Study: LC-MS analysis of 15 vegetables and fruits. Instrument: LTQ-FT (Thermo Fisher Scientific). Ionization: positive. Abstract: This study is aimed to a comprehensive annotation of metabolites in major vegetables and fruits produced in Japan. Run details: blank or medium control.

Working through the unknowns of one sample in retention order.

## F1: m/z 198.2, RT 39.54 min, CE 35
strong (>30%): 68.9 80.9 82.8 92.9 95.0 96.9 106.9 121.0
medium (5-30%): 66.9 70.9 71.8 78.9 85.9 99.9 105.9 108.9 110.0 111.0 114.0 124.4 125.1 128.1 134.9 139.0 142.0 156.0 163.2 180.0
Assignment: Ion formula probably C12H24NO+. This spectrum alone may not be enough to confirm it. The spectrum may be mixed.

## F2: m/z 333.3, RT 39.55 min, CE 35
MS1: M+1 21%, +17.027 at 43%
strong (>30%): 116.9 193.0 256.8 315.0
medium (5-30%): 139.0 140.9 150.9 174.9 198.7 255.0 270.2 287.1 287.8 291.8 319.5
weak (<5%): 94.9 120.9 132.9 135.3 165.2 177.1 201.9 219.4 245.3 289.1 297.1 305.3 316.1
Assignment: Ion formula probably C19H41O4+. This spectrum alone may not be enough to confirm it.

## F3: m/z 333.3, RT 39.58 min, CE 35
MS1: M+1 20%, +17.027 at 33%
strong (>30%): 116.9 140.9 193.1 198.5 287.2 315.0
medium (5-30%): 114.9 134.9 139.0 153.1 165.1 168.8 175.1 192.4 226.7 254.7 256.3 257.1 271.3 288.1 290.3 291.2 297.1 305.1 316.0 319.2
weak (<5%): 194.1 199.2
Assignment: Ion formula probably C19H41O4+. This spectrum alone may not be enough to confirm it.

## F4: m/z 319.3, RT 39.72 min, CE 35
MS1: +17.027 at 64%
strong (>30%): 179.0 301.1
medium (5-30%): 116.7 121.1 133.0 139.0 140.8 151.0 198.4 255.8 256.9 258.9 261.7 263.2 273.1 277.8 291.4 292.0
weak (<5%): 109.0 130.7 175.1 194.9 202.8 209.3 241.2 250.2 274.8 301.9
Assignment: Ion formula probably C18H39O4+. This spectrum alone may not be enough to confirm it.

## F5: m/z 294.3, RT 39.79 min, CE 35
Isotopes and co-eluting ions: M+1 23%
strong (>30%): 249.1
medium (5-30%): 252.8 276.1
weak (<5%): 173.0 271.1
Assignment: Ion formula probably C15H36NO4+. This spectrum alone may not be enough to confirm it.

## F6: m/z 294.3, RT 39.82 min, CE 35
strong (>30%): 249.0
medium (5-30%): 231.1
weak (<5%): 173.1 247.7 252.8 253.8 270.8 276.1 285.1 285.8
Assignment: Ion formula probably C15H36NO4+. This spectrum alone may not be enough to confirm it. The spectrum may be mixed.

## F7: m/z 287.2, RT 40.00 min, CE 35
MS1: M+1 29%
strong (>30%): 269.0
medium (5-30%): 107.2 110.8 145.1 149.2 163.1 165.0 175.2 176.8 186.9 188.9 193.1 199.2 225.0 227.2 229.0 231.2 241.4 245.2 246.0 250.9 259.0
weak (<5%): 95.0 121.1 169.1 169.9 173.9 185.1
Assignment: Ion formula probably C16H31O4+. This spectrum alone may not be enough to confirm it.

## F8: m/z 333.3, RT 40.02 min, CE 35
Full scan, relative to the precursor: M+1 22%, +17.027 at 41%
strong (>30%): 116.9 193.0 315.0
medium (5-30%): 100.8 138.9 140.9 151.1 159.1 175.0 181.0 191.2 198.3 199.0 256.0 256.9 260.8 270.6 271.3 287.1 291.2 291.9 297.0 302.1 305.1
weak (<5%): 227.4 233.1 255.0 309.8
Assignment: Ion formula probably C19H41O4+. This spectrum alone may not be enough to confirm it.

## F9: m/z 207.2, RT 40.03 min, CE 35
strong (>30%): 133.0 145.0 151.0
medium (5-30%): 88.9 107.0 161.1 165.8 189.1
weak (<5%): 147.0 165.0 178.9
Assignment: Ion formula probably C10H23O4+. This spectrum alone may not be enough to confirm it. The spectrum may be mixed.

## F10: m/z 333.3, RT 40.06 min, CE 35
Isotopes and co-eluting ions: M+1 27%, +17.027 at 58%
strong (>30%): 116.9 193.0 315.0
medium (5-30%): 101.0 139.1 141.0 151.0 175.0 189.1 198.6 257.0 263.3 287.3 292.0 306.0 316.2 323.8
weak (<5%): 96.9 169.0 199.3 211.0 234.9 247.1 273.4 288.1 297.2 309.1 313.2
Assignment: Ion formula probably C19H41O4+. This spectrum alone may not be enough to confirm it.

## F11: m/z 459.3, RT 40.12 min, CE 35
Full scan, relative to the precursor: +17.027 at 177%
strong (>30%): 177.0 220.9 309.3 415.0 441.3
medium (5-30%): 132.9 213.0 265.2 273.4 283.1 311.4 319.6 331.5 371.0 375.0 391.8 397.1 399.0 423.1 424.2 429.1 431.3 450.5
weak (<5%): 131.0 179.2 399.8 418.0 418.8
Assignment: Ion formula probably C20H43O11+. This spectrum alone may not be enough to confirm it.

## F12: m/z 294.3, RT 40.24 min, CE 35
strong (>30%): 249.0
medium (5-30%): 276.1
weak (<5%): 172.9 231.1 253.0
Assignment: Ion formula probably C15H36NO4+. This spectrum alone may not be enough to confirm it.

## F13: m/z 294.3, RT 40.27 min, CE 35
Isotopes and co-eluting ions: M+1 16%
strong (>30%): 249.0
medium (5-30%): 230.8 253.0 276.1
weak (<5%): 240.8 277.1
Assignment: Ion formula probably C15H36NO4+. This spectrum alone may not be enough to confirm it.

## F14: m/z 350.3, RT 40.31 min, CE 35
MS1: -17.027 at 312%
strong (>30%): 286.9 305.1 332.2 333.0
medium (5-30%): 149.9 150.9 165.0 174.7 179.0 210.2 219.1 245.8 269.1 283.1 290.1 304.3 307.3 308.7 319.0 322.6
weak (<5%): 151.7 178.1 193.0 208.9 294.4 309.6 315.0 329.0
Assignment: Ion formula probably C19H44NO4+. This spectrum alone may not be enough to confirm it.

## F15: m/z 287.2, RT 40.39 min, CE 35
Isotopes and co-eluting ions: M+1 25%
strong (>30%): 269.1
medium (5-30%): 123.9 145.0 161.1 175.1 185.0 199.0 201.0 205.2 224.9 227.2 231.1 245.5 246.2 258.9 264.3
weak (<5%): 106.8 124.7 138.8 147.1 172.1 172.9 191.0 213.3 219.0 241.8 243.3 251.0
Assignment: Ion formula probably C16H31O4+. This spectrum alone may not be enough to confirm it.

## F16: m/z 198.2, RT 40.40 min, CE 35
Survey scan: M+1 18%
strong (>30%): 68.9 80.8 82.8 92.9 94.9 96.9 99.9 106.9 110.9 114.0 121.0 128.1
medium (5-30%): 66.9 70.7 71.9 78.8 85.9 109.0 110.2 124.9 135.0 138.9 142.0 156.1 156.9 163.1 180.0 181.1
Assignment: Ion formula probably C12H24NO+. This spectrum alone may not be enough to confirm it.

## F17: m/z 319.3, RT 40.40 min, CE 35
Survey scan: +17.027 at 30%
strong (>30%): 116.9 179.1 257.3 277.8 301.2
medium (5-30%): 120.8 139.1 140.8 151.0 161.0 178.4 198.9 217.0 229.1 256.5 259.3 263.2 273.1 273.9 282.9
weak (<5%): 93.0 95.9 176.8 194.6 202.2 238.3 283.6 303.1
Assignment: Ion formula probably C18H39O4+. This spectrum alone may not be enough to confirm it.

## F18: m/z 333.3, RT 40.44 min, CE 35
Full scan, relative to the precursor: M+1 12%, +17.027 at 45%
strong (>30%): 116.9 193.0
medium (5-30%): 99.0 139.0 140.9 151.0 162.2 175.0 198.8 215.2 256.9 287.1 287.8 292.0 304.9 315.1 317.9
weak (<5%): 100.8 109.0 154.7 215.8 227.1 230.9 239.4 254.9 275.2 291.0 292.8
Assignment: Ion formula probably C19H41O4+. This spectrum alone may not be enough to confirm it.

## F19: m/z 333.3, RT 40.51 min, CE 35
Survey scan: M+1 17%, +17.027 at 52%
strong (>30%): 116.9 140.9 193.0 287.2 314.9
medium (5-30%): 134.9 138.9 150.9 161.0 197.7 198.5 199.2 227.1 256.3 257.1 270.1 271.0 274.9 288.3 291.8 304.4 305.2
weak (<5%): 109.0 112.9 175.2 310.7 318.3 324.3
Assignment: Ion formula probably C19H41O4+. This spectrum alone may not be enough to confirm it.
